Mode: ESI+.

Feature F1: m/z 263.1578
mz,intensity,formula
81.0702,3,C6H9+
91.0541,2,C7H7+
93.0701,4,C7H9+
95.0853,2,C7H11+
105.0702,5,C8H9+
107.0856,2,C8H11+
109.1010,2,C8H13+
119.0859,6,C9H11+
121.1013,3,C9H13+
123.0803,2,
128.0620,2,
129.0697,1,
133.1013,5,C10H13+
135.0805,2,
143.0858,12,C11H11+
147.0804,2,
147.1169,3,C11H15+
151.0329,8,C7H7N2S+
157.1018,4,C12H13+
161.0958,2,
169.1013,2,C13H13+ (loss of C2H10N2S)
171.1173,6,C13H15+ (loss of C2H8N2S)
185.1320,1,
189.1635,3,C14H21+ (loss of CH2N2S)
193.1009,2,
195.1159,2,
206.1101,4,
207.0950,25,C11H15N2S+ (loss of C4H8)
207.1165,9,
221.1335,11,
231.1740,2,
233.1326,3,
234.1410,2,
235.1488,1,
248.1561,4,
263.1571,100,C15H23N2S+ precursor
-> Best ion formula, uncertain: C15H23N2S+. The call may need more than this one scan. Elutes at 10.6 min.
Candidates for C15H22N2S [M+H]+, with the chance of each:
  N,N-dibutyl-1,3-benzothiazol-2-amine, CCCCN(CCCC)c1nc2ccccc2s1: 0.28
  none of these: 0.72

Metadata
Organism: Pseudo-nitzschia delicatissima
Acquired on: Q-Exactive
Preparation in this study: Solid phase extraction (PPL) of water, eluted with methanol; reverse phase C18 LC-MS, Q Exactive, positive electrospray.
Extract: unfiltered
Material: culture dissolved organic matter
Data set: Pseudonitzschia Metabolomes
Tags: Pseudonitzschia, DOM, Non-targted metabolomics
